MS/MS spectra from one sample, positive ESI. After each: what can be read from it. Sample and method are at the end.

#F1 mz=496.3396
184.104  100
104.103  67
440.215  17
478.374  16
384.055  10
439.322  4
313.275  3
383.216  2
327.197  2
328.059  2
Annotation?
Ion formula probably C24H51NO7P+. A better scan would help confirm this. Some main peaks are unassigned, so the spectrum may be mixed. RT 30.2 min.

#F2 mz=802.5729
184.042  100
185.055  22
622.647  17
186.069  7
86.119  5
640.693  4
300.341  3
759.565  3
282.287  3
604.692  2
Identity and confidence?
The ion is C45H82NNaO7P+. This ion alone may not settle the call. RT 30.2 min.

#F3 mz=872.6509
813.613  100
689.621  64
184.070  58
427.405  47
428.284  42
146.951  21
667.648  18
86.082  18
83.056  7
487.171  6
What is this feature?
C50H92NNaO7P+; most likely C50H92NO7P as [M+Na]+. No structure assigned. A better scan would help confirm this. Estimated probability 0.79. RT 30.2 min.

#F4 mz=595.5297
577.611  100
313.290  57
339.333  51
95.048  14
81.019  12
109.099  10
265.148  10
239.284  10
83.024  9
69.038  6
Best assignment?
The ion is C37H71O5+. A better scan would help confirm this. Some main peaks are unassigned, so the spectrum may be mixed. RT 30.3 min.

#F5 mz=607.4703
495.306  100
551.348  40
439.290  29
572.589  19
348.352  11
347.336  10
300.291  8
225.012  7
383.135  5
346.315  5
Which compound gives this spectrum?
Ion formula probably C35H68KO5+. This ion alone may not settle the call. Some main peaks are unassigned, so the spectrum may be mixed. RT 30.2 min.

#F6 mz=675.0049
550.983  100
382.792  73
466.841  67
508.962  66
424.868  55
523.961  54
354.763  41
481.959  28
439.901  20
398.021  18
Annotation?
Likely inorganic or metal-containing ion. Estimated probability 0.65. RT 30.2 min.

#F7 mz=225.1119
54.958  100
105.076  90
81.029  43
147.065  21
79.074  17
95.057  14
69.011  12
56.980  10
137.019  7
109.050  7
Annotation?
The ion is C12H17O4+. A better scan would help confirm this. RT 30.2 min.

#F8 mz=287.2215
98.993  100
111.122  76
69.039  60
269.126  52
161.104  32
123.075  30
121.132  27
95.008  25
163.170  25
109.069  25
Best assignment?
Ion formula probably C16H31O4+. Some main peaks are unassigned, so the spectrum may be mixed. RT 30.2 min.

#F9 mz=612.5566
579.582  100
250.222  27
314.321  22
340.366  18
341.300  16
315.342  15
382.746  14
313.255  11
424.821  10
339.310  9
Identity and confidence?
Ion formula probably C37H74NO5+. Some main peaks are unassigned, so the spectrum may be mixed. RT 30.2 min.

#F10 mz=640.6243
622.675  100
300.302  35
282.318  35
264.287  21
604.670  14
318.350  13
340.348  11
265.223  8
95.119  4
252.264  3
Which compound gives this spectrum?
Ion formula probably C40H82NO4+. Some main peaks are unassigned, so the spectrum may be mixed. RT 30.2 min.

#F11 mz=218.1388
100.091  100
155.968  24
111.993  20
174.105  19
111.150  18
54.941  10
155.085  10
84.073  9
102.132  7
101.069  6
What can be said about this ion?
Ion formula probably C10H20NO4+. Some main peaks are unassigned, so the spectrum may be mixed. RT 30.1 min.

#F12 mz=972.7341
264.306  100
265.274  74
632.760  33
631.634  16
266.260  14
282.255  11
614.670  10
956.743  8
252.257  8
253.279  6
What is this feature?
Ion formula probably C54H102NO13+. RT 30.3 min.

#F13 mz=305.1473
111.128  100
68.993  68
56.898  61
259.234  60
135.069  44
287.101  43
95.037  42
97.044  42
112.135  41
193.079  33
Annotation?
Ion formula probably C14H22N2NaO4+. This ion alone may not settle the call. Some main peaks are unassigned, so the spectrum may be mixed. RT 30.1 min.

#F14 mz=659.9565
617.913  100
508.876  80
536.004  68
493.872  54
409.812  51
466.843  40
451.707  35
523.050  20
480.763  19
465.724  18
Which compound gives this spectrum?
Likely inorganic or metal-containing ion. Estimated probability 0.65. RT 30.1 min.

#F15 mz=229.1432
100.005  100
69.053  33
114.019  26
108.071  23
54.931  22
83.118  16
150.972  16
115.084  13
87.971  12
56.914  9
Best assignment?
Ion formula probably C12H21O4+. This ion alone may not settle the call. Some main peaks are unassigned, so the spectrum may be mixed. RT 30.2 min.

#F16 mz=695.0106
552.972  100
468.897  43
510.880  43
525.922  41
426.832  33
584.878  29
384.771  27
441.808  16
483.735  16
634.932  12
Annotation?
Likely inorganic or metal-containing ion. Estimated probability 0.65. RT 30.2 min.

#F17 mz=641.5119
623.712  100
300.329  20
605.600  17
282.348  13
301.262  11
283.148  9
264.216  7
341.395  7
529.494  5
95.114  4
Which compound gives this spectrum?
The ion is C39H70NaO5+. This ion alone may not settle the call. Some main peaks are unassigned, so the spectrum may be mixed. RT 30.2 min.

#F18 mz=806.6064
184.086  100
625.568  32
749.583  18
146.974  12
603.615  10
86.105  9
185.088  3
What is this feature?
Ion formula probably C47H85NO7P+. RT 30.1 min.
Peak assignments: 749.583 C45H82O6P+

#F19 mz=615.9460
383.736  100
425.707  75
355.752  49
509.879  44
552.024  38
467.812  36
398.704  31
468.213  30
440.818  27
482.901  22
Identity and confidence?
Likely inorganic or metal-containing ion. Estimated probability 0.65. RT 30.2 min.

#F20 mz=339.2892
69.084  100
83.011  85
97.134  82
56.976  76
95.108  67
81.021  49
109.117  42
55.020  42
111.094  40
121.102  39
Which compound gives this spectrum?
The ion is C21H39O3+. A better scan would help confirm this. Some main peaks are unassigned, so the spectrum may be mixed. RT 30.2 min.

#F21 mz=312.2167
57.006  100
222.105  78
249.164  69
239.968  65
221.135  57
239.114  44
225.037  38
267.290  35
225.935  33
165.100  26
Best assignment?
Ion formula probably C17H30NO4+. Some main peaks are unassigned, so the spectrum may be mixed. RT 30.2 min.

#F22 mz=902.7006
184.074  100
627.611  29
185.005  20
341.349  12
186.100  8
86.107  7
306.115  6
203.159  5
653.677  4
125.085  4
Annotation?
Ion formula probably C54H97NO7P+. RT 30.1 min.

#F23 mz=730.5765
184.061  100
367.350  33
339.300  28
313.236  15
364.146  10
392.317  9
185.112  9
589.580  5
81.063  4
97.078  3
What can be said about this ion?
Ion formula probably C41H81NO7P+. A better scan would help confirm this. RT 30.1 min.

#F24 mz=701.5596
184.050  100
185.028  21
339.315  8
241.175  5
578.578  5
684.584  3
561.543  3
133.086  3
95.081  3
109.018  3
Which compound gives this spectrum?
Ion formula probably C39H78N2O6P+. A better scan would help confirm this. RT 30.2 min.

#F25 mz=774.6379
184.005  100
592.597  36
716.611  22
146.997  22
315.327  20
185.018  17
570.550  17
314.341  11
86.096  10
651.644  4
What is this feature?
The ion is C44H89NO7P+. A better scan would help confirm this. Some main peaks are unassigned, so the spectrum may be mixed. RT 30.2 min.

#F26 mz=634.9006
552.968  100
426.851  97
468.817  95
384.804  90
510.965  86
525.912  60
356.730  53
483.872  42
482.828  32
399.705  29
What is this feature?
Likely inorganic or metal-containing ion. Estimated probability 0.65. RT 30.3 min.

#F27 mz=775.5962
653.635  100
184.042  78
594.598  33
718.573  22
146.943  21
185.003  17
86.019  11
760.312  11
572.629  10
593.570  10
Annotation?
Ion formula probably C42H84N2O8P+. RT 30.2 min.

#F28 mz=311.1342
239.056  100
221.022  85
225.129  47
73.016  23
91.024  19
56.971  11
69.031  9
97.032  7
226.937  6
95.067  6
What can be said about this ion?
Likely siloxane background ion. A better scan would help confirm this. Estimated probability 0.93. RT 30.3 min.

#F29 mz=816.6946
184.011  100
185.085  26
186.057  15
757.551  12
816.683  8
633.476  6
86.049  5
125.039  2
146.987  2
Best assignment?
Likely the lipid SM 41:2;O2 (C46H91N2O6P, [M+NH4]+). This ion alone may not settle the call. Estimated probability 0.70. RT 30.1 min.

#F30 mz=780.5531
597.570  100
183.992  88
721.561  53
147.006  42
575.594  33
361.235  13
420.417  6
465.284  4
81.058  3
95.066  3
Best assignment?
Likely the lipid PC 34:2 (C42H80NO8P, [M+Na]+). This ion alone may not settle the call. Estimated probability 0.81. RT 30.2 min.
Peak assignments: 420.417 C26H55NNaO+

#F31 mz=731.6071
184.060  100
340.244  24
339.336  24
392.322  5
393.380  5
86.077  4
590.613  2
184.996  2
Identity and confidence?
Ion formula probably C41H84N2O6P+. A better scan would help confirm this. RT 30.2 min.

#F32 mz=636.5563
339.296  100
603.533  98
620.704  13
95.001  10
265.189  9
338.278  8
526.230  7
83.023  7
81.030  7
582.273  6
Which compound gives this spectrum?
The ion is C39H74NO5+. Some main peaks are unassigned, so the spectrum may be mixed. RT 30.2 min.

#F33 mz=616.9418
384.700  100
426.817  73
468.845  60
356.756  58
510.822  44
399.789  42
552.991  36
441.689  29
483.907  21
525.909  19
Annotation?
Likely inorganic or metal-containing ion. Estimated probability 0.65. RT 30.3 min.

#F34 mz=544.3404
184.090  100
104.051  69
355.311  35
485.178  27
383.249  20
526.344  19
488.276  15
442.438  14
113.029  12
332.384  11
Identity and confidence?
Ion formula probably C28H51NO7P+. A better scan would help confirm this. RT 30.1 min.

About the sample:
Organism: Homo sapiens
Instrument: Orbitrap Eclipse
Method: MS/MS in quadrupole linear ion trap
Material: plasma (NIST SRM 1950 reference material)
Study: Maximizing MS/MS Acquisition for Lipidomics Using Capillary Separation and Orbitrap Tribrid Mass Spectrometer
